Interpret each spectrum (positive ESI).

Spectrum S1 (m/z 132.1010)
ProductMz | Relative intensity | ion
86.096 | 1000 | C5H12N+ (CH2O2 lost)
87.097 | 59 | 
111.023 | 59 | 
112.017 | 66 | 
128.966 | 43 | 
129.025 | 73 | 
132.101 | 628 | C6H14NO2+ (precursor)
Which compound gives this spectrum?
[M+H]+ of C6H13NO2; a weak lead is Leucine, CC(C)CC(N)C(=O)O or something close to it. A better scan would help confirm this. It comes off at 7.2 min.
Possible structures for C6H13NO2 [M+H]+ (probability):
  65% Leucine, CC(C)CC(N)C(=O)O
  4% Isoleucine, CCC(C)C(N)C(=O)O
  31% none of these

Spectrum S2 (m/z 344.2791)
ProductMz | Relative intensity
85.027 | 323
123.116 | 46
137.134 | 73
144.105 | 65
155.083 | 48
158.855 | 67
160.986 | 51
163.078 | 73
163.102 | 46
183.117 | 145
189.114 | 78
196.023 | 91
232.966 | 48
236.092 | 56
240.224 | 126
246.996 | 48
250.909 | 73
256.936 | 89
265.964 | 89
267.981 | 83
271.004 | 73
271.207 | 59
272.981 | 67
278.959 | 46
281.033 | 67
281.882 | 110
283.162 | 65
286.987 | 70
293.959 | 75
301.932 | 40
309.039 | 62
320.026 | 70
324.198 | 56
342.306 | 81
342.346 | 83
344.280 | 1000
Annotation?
Tentative composition C19H38NO4+. It comes off at 7.2 min.

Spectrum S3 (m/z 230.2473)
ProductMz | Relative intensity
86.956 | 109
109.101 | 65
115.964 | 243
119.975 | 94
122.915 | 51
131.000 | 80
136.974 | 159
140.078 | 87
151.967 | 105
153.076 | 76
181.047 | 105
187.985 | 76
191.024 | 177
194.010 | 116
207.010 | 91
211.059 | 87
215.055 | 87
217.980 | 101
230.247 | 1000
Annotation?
Tentative composition C14H32NO+. Much of the strong signal is not assigned to this ion. It comes off at 7.2 min.

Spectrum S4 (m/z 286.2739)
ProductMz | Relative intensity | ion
80.948 | 45 | 
99.985 | 57 | 
107.966 | 52 | 
125.133 | 66 | C9H17+ (C8H19NO2 lost)
131.000 | 76 | 
157.063 | 66 | 
184.946 | 97 | 
188.055 | 73 | 
189.033 | 52 | 
196.966 | 59 | 
225.018 | 45 | 
226.088 | 57 | 
233.970 | 92 | 
234.109 | 59 | 
242.994 | 83 | 
255.978 | 66 | 
263.980 | 64 | 
267.196 | 50 | 
268.264 | 1000 | C17H34NO+ (H2O lost)
269.003 | 61 | 
269.265 | 144 | 
286.274 | 664 | C17H36NO2+ (precursor)
Which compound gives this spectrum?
Likely formula C17H35NO2 ([M+H]+, ion C17H36NO2+). It comes off at 7.3 min.
Possible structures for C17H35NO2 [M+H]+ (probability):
  16% 3-dehydro-15-methylhexadecasphinganine, CC(C)CCCCCCCCCCCC(=O)C(N)CO
  3% 17-aminoheptadecanoic acid, NCCCCCCCCCCCCCCCCC(=O)O
  81% none of these

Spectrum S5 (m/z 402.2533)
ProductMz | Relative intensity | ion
157.084 | 33 | 
159.112 | 31 | 
172.101 | 37 | 
173.084 | 60 | 
173.106 | 124 | C11H13N2+
176.104 | 31 | 
186.113 | 33 | 
187.123 | 242 | C12H15N2+
187.968 | 35 | 
188.126 | 96 | 
197.105 | 79 | C13H13N2+
198.112 | 32 | 
200.114 | 31 | 
202.119 | 35 | 
212.130 | 34 | 
227.155 | 107 | C15H19N2+ (C11H13NO lost)
228.158 | 58 | 
250.151 | 35 | 
294.698 | 39 | 
315.174 | 62 | C23H23O+ (C3H9N3 lost)
327.052 | 35 | 
332.108 | 34 | 
332.177 | 87 | C21H22N3O+ (C5H10 lost)
344.179 | 135 | 
346.182 | 45 | 
347.189 | 36 | 
358.191 | 58 | C23H24N3O+ (C3H8 lost)
372.206 | 466 | C24H26N3O+ (C2H6 lost)
373.210 | 138 | 
383.035 | 39 | 
383.347 | 33 | 
386.219 | 75 | C25H28N3O+ (CH4 lost)
387.232 | 82 | 
388.234 | 134 | 
389.249 | 32 | 
402.254 | 1000 | C26H32N3O+ (precursor)
Identity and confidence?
Tentative composition C26H32N3O+. It comes off at 7.4 min.

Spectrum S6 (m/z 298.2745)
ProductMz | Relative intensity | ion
97.093 | 97 | 
128.987 | 57 | 
156.968 | 70 | 
172.824 | 51 | 
174.899 | 68 | 
177.056 | 78 | 
178.165 | 105 | 
193.883 | 51 | 
209.183 | 68 | 
214.021 | 59 | 
215.171 | 46 | 
216.991 | 57 | 
220.972 | 86 | 
221.030 | 46 | 
232.969 | 76 | 
233.040 | 54 | 
234.833 | 73 | 
237.038 | 49 | 
250.252 | 168 | C17H32N+ (CH4O2 lost)
252.945 | 43 | 
253.035 | 68 | 
261.223 | 43 | 
262.249 | 62 | 
275.118 | 51 | 
279.229 | 54 | 
280.263 | 1000 | C18H34NO+ (H2O lost)
281.208 | 43 | 
281.263 | 219 | 
294.103 | 81 | 
298.276 | 130 | C18H36NO2+ (precursor)
Identity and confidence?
Likely formula C18H35NO2 ([M+H]+, ion C18H36NO2+). It comes off at 7.4 min.

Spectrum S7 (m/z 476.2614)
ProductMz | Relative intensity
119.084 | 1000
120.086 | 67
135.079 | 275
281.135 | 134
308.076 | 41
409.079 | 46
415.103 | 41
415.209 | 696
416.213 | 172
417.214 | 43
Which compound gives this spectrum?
Ranked ion formulas (unconfirmed): C24H39NNaO7+ 0.09. It comes off at 7.5 min.

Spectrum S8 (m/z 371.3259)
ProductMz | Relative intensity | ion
85.029 | 223 | C4H5O2+
268.264 | 1000 | C17H34NO+ (C4H9NO2 lost)
269.261 | 102 | 
371.328 | 294 | C21H43N2O3+ (precursor)
Best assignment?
Tentative composition C21H43N2O3+. It comes off at 7.6 min.

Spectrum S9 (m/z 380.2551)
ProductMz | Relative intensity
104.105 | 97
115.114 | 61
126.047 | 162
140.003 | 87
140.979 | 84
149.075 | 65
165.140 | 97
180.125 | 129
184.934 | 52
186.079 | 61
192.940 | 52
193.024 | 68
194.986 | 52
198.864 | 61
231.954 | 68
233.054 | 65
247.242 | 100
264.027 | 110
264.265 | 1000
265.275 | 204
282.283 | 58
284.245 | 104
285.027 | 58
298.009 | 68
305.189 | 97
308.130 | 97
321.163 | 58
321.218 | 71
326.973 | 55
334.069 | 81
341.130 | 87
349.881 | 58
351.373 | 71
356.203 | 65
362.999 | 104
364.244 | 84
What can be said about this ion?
Composition C18H39NO5P+; not identified further. It comes off at 7.7 min.

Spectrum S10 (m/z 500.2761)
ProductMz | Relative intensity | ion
119.085 | 91 | C9H11+
129.056 | 91 | C6H9O3+
184.072 | 192 | C5H15NO4P+
201.165 | 63 | 
202.172 | 50 | 
216.064 | 63 | 
359.257 | 1000 | C23H35O3+ (C2H8NO4P lost)
360.266 | 186 | C19H39NO3P+ (C6H4O4 lost)
491.247 | 42 | 
500.280 | 257 | C25H43NO7P+ (precursor)
Best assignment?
Tentative composition C25H43NO7P+. Likely class: Glycerophospholipids. It comes off at 7.7 min.

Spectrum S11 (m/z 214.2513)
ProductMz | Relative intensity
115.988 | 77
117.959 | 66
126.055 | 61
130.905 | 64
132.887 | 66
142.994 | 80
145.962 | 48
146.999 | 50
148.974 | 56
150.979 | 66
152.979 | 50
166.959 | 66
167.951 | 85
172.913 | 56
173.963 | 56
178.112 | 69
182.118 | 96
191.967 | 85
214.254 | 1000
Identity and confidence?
Tentative composition C14H32N+. A better scan would help confirm this. It comes off at 7.7 min.

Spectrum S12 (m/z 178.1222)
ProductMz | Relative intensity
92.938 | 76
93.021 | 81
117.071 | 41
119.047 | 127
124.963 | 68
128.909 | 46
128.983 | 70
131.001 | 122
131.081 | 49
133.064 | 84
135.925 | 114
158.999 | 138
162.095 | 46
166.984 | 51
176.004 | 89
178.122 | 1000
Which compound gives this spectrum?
Tentative composition C11H16NO+. A better scan would help confirm this. It comes off at 7.7 min.

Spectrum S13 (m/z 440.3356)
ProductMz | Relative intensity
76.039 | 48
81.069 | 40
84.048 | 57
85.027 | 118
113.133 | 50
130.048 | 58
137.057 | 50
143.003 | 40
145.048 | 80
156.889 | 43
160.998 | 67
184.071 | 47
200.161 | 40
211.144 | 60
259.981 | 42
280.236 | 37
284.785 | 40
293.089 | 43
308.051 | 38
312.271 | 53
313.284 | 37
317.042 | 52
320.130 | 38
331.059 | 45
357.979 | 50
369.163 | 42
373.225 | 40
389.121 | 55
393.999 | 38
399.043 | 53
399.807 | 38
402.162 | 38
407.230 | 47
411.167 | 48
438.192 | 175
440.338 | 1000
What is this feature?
Tentative composition C25H46NO5+. A better scan would help confirm this. It comes off at 7.8 min.

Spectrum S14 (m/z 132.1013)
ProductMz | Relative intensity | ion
86.097 | 1000 | C5H12N+ (CH2O2 lost)
95.940 | 44 | 
110.009 | 90 | 
111.022 | 46 | 
112.018 | 176 | 
113.963 | 48 | 
114.052 | 46 | 
114.089 | 48 | 
121.047 | 51 | 
121.957 | 114 | 
122.996 | 62 | 
132.102 | 917 | C6H14NO2+ (precursor)
Annotation?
Likely formula C6H13NO2 ([M+H]+, ion C6H14NO2+). A better scan would help confirm this. It comes off at 7.8 min.
Possible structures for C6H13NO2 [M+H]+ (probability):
  44% Leucine, CC(C)CC(N)C(=O)O
  7% Isoleucine, CCC(C)C(N)C(=O)O
  49% none of these

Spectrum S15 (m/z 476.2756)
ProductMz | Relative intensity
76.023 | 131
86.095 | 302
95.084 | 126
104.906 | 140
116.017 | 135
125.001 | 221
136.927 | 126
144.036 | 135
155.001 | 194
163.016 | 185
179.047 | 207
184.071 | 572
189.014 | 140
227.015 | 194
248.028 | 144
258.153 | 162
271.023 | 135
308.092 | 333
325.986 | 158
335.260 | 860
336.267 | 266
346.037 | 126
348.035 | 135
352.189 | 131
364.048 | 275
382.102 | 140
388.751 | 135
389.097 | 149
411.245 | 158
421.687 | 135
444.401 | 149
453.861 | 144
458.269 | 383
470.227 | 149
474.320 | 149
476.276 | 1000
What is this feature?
Tentative composition C23H43NO7P+. It comes off at 7.8 min.

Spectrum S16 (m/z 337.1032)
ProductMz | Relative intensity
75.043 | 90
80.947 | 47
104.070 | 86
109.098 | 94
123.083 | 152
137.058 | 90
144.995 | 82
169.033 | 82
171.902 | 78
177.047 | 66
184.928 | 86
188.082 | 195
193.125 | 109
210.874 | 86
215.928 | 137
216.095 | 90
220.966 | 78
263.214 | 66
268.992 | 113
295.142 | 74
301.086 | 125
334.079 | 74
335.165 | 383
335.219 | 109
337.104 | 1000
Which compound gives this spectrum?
Tentative composition C18H18NaO5+. This ion alone may not settle the call. It comes off at 7.8 min.

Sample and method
Sample origin: Mus musculus
Mass spectrometer: maXis
Data set: CalTech murine model autism study
Tags: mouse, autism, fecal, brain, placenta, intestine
